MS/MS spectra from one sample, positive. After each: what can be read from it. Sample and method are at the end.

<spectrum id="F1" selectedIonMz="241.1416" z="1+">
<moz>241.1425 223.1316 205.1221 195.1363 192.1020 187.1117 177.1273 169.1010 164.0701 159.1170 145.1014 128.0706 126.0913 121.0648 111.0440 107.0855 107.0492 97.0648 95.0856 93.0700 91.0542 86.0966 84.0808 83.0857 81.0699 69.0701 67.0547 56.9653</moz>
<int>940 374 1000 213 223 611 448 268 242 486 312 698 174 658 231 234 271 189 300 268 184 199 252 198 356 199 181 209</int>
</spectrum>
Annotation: Losses from the precursor: H2O to 223.1316, CH2O2 to 195.1363. Fragments with one fitting formula: 107.0855 C8H11+, 95.0856 C7H11+, 93.0700 C7H9+, 91.0542 C7H7+, 86.0966 C5H12N+, 84.0808 C5H10N+, 83.0857 C6H11+, 81.0699 C6H9+, 69.0701 C5H9+. Possible markers: 91.0542 (benzyl or tropylium), 86.0966 (leucine or isoleucine immonium), 84.0808 (lysine or pipecolate immonium). Elutes at 2.5 min.

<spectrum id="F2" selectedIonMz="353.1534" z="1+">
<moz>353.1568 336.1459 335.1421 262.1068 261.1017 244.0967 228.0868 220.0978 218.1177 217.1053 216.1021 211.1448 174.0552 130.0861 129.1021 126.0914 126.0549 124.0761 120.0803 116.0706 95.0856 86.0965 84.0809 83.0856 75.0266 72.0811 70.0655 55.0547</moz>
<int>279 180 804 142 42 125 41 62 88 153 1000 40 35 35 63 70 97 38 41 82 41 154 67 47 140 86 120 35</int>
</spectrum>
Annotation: Losses from the precursor: H2O to 335.1421. Fragments with one fitting formula: 116.0706 C5H10NO2+, 86.0965 C5H12N+, 84.0809 C5H10N+, 72.0811 C4H10N+, 70.0655 C4H8N+. Possible markers: 86.0965 (leucine or isoleucine immonium). Candidate ion formulas, none certain: C17H25N2O4S+, score 0.38. Elutes at 2.4 min.

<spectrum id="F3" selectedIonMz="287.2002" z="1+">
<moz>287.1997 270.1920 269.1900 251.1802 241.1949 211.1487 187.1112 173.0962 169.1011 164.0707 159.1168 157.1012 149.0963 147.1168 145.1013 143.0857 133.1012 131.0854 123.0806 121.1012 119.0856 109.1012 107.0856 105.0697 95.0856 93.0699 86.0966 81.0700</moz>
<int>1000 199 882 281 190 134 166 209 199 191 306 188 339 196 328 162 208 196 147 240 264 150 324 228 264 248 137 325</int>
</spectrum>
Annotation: Losses from the precursor: H2O to 269.1900, 2 H2O to 251.1802, CH2O2 to 241.1949. Fragments with one fitting formula: 169.1011 C13H13+, 159.1168 C12H15+, 157.1012 C12H13+, 149.0963 C10H13O+, 147.1168 C11H15+, 145.1013 C11H13+, 143.0857 C11H11+, 133.1012 C10H13+, 131.0854 C10H11+, 119.0856 C9H11+, 109.1012 C8H13+, 107.0856 C8H11+, 105.0697 C8H9+, 95.0856 C7H11+, 93.0699 C7H9+, 86.0966 C5H12N+, 81.0700 C6H9+. Possible markers: 86.0966 (leucine or isoleucine immonium). Elutes at 2.5 min.

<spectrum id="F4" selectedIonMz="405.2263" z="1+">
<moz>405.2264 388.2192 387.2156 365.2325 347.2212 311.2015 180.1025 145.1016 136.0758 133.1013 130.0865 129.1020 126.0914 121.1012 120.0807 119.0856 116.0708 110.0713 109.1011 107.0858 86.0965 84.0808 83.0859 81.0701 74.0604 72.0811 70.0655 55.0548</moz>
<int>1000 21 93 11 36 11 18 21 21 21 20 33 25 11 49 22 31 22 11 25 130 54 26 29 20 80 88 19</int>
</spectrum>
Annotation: Losses from the precursor: H2O to 387.2156. Fragments with one fitting formula: 145.1016 C11H13+, 133.1013 C10H13+, 130.0865 C6H12NO2+, 120.0807 C8H10N+, 119.0856 C9H11+, 116.0708 C5H10NO2+, 109.1011 C8H13+, 107.0858 C8H11+, 86.0965 C5H12N+, 84.0808 C5H10N+, 83.0859 C6H11+, 81.0701 C6H9+, 74.0604 C3H8NO+, 72.0811 C4H10N+, 70.0655 C4H8N+, 55.0548 C4H7+. Possible markers: 120.0807 (phenylalanine immonium), 86.0965 (leucine or isoleucine immonium), 84.0808 (lysine or pipecolate immonium). Elutes at 2.5 min.

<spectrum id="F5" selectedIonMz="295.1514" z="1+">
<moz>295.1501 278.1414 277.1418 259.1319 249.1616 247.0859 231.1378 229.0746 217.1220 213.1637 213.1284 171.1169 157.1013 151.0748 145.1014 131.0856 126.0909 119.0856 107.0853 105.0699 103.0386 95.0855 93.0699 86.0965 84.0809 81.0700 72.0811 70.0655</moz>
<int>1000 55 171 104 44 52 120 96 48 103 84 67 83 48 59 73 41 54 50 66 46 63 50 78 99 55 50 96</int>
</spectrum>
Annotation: Losses from the precursor: H2O to 277.1418. Fragments with one fitting formula: 171.1169 C13H15+, 157.1013 C12H13+, 145.1014 C11H13+, 131.0856 C10H11+, 119.0856 C9H11+, 107.0853 C8H11+, 105.0699 C8H9+, 103.0386 C4H7O3+, 95.0855 C7H11+, 93.0699 C7H9+, 86.0965 C5H12N+, 84.0809 C5H10N+, 81.0700 C6H9+, 72.0811 C4H10N+, 70.0655 C4H8N+. Possible markers: 86.0965 (leucine or isoleucine immonium), 84.0809 (lysine or pipecolate immonium), 70.0655 (proline immonium). Elutes at 2.4 min.

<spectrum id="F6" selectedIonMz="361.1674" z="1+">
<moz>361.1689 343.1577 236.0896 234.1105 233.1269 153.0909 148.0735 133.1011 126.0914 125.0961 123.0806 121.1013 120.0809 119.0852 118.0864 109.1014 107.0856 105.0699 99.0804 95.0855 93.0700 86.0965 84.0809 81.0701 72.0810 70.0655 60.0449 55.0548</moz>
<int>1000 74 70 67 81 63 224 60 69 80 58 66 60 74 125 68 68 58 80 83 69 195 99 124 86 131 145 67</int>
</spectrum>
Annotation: Losses from the precursor: H2O to 343.1577. Fragments with one fitting formula: 133.1011 C10H13+, 120.0809 C8H10N+, 119.0852 C9H11+, 118.0864 C5H12NO2+, 109.1014 C8H13+, 107.0856 C8H11+, 105.0699 C8H9+, 95.0855 C7H11+, 93.0700 C7H9+, 86.0965 C5H12N+, 84.0809 C5H10N+, 81.0701 C6H9+, 72.0810 C4H10N+, 70.0655 C4H8N+, 60.0449 C2H6NO+, 55.0548 C4H7+. Possible markers: 120.0809 (phenylalanine immonium), 86.0965 (leucine or isoleucine immonium), 84.0809 (lysine or pipecolate immonium). Elutes at 2.5 min.

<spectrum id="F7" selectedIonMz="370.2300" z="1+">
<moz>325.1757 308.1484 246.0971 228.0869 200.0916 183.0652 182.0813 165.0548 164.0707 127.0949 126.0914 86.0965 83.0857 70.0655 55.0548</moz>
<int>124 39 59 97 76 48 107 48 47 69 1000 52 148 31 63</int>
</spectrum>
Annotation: Fragments with one fitting formula: 86.0965 C5H12N+, 83.0857 C6H11+, 55.0548 C4H7+. Elutes at 2.4 min.

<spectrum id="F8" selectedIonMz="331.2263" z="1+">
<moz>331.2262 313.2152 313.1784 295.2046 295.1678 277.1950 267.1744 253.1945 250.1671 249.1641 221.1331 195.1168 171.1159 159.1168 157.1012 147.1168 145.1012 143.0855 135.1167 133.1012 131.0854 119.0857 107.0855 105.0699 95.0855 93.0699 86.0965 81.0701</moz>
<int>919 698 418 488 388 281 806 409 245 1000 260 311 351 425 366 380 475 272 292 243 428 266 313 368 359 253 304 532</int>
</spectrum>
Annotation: Losses from the precursor: H2O to 313.2152, 2 H2O to 295.2046, 3 H2O to 277.1950. Fragments with one fitting formula: 159.1168 C12H15+, 157.1012 C12H13+, 147.1168 C11H15+, 145.1012 C11H13+, 143.0855 C11H11+, 135.1167 C10H15+, 133.1012 C10H13+, 131.0854 C10H11+, 119.0857 C9H11+, 107.0855 C8H11+, 105.0699 C8H9+, 95.0855 C7H11+, 93.0699 C7H9+, 86.0965 C5H12N+, 81.0701 C6H9+. Possible markers: 86.0965 (leucine or isoleucine immonium). Elutes at 2.4 min.

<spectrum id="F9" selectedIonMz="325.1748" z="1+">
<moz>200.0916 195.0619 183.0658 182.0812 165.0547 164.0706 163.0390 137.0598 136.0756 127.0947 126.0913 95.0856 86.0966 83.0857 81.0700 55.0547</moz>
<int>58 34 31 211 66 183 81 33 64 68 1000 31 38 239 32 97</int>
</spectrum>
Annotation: Ion formula probably C16H25N2O5+. Elutes at 2.5 min.
Fragment ions: m/z 55.0547 C4H7+ | m/z 83.0857 C6H11+ | m/z 126.0913 C7H12NO+ | m/z 136.0756 C8H10NO+ | m/z 163.0390 C9H7O3+ | m/z 164.0706 C9H10NO2+ | m/z 165.0547 C9H9O3+ | m/z 182.0812 C9H12NO3+ | m/z 200.0916 C9H14NO4+

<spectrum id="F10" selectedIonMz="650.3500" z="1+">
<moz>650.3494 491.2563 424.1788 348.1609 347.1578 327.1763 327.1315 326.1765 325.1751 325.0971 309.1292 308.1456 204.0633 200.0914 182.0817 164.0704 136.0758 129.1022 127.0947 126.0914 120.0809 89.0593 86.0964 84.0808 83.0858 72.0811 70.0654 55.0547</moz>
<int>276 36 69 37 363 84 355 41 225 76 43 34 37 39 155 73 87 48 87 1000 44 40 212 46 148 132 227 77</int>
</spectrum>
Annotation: Ion C28H49N7NaO9+, likely [M+Na]+ of C28H49N7O9; structure open. Another ion of the same compound would help confirm this. Elutes at 2.4 min.
Fragment ions: m/z 55.0547 C4H7+ | m/z 70.0654 C4H8N+ | m/z 72.0811 C4H10N+ | m/z 83.0858 C6H11+ | m/z 84.0808 C5H10N+ | m/z 86.0964 C5H12N+ | m/z 89.0593 C4H9O2+ | m/z 120.0809 C8H10N+ | m/z 126.0914 C7H12NO+ | m/z 129.1022 C6H13N2O+ | m/z 136.0758 C8H10NO+ | m/z 164.0704 C9H10NO2+ | m/z 182.0817 C9H12NO3+ | m/z 650.3494 C28H49N7NaO9+ (precursor)

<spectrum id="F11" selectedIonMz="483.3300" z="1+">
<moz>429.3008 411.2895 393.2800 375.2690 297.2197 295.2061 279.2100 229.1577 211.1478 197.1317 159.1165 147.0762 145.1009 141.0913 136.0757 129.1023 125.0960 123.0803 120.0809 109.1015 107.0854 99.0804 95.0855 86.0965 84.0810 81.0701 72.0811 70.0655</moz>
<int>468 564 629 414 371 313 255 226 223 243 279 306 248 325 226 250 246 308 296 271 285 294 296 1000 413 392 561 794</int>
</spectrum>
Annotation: Fragments with one fitting formula: 159.1165 C12H15+, 147.0762 C5H11N2O3+, 145.1009 C11H13+, 141.0913 C8H13O2+, 120.0809 C8H10N+, 109.1015 C8H13+, 107.0854 C8H11+, 95.0855 C7H11+, 86.0965 C5H12N+, 84.0810 C5H10N+, 81.0701 C6H9+, 72.0811 C4H10N+, 70.0655 C4H8N+. Possible markers: 120.0809 (phenylalanine immonium), 86.0965 (leucine or isoleucine immonium), 84.0810 (lysine or pipecolate immonium). Elutes at 2.5 min.

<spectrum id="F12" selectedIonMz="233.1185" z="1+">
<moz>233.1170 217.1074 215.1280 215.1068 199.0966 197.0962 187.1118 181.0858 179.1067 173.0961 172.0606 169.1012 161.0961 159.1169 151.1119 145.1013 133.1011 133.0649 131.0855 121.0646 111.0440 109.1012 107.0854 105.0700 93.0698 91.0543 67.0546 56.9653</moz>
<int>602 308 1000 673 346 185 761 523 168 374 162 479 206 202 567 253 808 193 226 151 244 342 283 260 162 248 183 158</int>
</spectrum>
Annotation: Fragments with one fitting formula: 169.1012 C13H13+, 159.1169 C12H15+, 145.1013 C11H13+, 133.1011 C10H13+, 131.0855 C10H11+, 109.1012 C8H13+, 107.0854 C8H11+, 105.0700 C8H9+, 93.0698 C7H9+, 91.0543 C7H7+, 67.0546 C5H7+. Possible markers: 91.0543 (benzyl or tropylium). Elutes at 2.4 min.

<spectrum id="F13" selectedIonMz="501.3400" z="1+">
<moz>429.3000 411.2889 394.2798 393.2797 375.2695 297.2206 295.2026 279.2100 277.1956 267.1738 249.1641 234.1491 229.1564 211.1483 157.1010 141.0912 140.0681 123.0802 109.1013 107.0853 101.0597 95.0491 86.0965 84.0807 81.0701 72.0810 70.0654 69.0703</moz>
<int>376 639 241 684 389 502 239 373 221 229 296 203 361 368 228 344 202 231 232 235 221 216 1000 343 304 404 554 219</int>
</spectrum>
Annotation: Fragments with one fitting formula: 157.1010 C12H13+, 141.0912 C8H13O2+, 109.1013 C8H13+, 107.0853 C8H11+, 86.0965 C5H12N+, 84.0807 C5H10N+, 81.0701 C6H9+, 72.0810 C4H10N+, 70.0654 C4H8N+, 69.0703 C5H9+. Possible markers: 86.0965 (leucine or isoleucine immonium), 84.0807 (lysine or pipecolate immonium), 70.0654 (proline immonium). Elutes at 2.5 min.

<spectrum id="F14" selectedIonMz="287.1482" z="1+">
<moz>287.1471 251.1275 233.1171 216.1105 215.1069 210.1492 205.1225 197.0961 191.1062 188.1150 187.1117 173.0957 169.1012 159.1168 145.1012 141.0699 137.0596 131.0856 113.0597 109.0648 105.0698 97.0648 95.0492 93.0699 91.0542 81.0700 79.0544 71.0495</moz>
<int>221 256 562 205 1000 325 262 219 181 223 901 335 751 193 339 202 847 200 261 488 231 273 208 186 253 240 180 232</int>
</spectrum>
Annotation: Losses from the precursor: 2 H2O to 251.1275, 3 H2O to 233.1171. Fragments with one fitting formula: 169.1012 C13H13+, 159.1168 C12H15+, 145.1012 C11H13+, 141.0699 C11H9+, 131.0856 C10H11+, 105.0698 C8H9+, 93.0699 C7H9+, 91.0542 C7H7+, 81.0700 C6H9+, 79.0544 C6H7+, 71.0495 C4H7O+. Possible markers: 91.0542 (benzyl or tropylium). Elutes at 2.4 min.

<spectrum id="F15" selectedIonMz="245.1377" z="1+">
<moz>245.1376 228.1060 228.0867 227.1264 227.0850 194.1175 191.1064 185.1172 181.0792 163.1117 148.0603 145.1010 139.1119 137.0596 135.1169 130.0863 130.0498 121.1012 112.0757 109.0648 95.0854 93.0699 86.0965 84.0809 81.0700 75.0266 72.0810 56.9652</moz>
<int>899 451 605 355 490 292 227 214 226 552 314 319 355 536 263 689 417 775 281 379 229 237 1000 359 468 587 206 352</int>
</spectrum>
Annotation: Losses from the precursor: H2O to 227.1264, 3 H2O to 191.1064, C2H4O2 to 185.1172. Fragments with one fitting formula: 135.1169 C10H15+, 95.0854 C7H11+, 93.0699 C7H9+, 86.0965 C5H12N+, 84.0809 C5H10N+, 81.0700 C6H9+, 72.0810 C4H10N+. Possible markers: 86.0965 (leucine or isoleucine immonium), 84.0809 (lysine or pipecolate immonium). Elutes at 2.4 min.

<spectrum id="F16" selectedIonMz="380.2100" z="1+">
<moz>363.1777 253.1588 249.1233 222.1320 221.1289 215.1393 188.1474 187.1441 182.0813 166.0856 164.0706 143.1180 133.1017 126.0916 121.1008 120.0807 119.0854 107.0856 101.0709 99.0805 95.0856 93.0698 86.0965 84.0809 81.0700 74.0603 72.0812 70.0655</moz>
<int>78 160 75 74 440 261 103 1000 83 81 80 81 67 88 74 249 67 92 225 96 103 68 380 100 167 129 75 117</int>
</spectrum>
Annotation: Fragments with one fitting formula: 133.1017 C10H13+, 126.0916 C7H12NO+, 120.0807 C8H10N+, 119.0854 C9H11+, 107.0856 C8H11+, 101.0709 C4H9N2O+, 95.0856 C7H11+, 93.0698 C7H9+, 86.0965 C5H12N+, 84.0809 C5H10N+, 81.0700 C6H9+, 74.0603 C3H8NO+, 72.0812 C4H10N+, 70.0655 C4H8N+. Possible markers: 120.0807 (phenylalanine immonium), 86.0965 (leucine or isoleucine immonium). Candidate ion formulas, none certain: C19H31N3O3P+, score 0.10. Elutes at 2.5 min.

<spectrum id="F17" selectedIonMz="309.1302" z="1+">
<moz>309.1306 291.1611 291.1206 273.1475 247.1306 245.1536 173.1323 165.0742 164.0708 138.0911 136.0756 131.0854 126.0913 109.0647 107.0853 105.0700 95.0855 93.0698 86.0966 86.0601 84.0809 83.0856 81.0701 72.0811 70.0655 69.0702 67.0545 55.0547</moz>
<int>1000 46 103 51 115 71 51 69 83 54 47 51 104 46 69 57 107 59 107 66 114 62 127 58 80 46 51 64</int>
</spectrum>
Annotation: Losses from the precursor: H2O to 291.1206. Fragments with one fitting formula: 131.0854 C10H11+, 107.0853 C8H11+, 105.0700 C8H9+, 95.0855 C7H11+, 93.0698 C7H9+, 86.0966 C5H12N+, 86.0601 C4H8NO+, 84.0809 C5H10N+, 83.0856 C6H11+, 81.0701 C6H9+, 72.0811 C4H10N+, 70.0655 C4H8N+, 69.0702 C5H9+, 67.0545 C5H7+, 55.0547 C4H7+. Possible markers: 86.0966 (leucine or isoleucine immonium), 84.0809 (lysine or pipecolate immonium), 70.0655 (proline immonium). Candidate ion formulas, none certain: C12H25N2O3S2+, score 0.14. Elutes at 2.5 min.

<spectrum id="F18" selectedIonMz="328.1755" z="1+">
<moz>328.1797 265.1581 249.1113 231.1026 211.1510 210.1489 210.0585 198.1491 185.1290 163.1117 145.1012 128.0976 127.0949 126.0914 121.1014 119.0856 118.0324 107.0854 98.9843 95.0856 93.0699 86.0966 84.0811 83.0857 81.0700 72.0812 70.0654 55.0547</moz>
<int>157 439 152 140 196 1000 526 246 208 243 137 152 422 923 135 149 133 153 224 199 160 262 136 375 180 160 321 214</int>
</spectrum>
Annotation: Ion formula probably C16H26NO6+. Another ion of the same compound would help confirm this. Elutes at 2.4 min.
Fragment ions: m/z 55.0547 C4H7+ | m/z 70.0654 C4H8N+ | m/z 72.0812 C4H10N+ | m/z 81.0700 C6H9+ | m/z 83.0857 C6H11+ | m/z 84.0811 C5H10N+ | m/z 86.0966 C5H12N+ | m/z 93.0699 C7H9+ | m/z 95.0856 C7H11+ | m/z 107.0854 C8H11+ | m/z 119.0856 C9H11+ | m/z 126.0914 C7H12NO+ | m/z 145.1012 C11H13+ | m/z 163.1117 C11H15O+ | m/z 198.1491 C11H20NO2+ | m/z 210.1489 C12H20NO2+ | m/z 231.1026 C14H15O3+ (C2H11NO3 lost) | m/z 249.1113 C14H17O4+ (C2H9NO2 lost)

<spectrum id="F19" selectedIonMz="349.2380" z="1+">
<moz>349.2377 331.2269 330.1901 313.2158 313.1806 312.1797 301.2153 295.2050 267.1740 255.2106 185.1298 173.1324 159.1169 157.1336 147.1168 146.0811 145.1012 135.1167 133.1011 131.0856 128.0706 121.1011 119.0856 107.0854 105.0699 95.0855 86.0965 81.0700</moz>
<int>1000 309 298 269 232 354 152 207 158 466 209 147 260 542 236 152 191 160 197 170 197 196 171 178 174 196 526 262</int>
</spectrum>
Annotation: Losses from the precursor: H2O to 331.2269, 2 H2O to 313.2158. Fragments with one fitting formula: 173.1324 C13H17+, 159.1169 C12H15+, 147.1168 C11H15+, 146.0811 C6H12NO3+, 145.1012 C11H13+, 135.1167 C10H15+, 133.1011 C10H13+, 131.0856 C10H11+, 119.0856 C9H11+, 107.0854 C8H11+, 105.0699 C8H9+, 95.0855 C7H11+, 86.0965 C5H12N+, 81.0700 C6H9+. Possible markers: 86.0965 (leucine or isoleucine immonium). Elutes at 2.4 min.

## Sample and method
Sample origin: Rattus norvegicus
Mass spectrometer: Q Exactive
Study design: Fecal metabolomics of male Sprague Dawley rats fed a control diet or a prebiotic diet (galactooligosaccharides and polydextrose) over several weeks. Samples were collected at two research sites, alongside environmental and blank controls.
This injection: material: feces
Dataset: ONR RatStudy
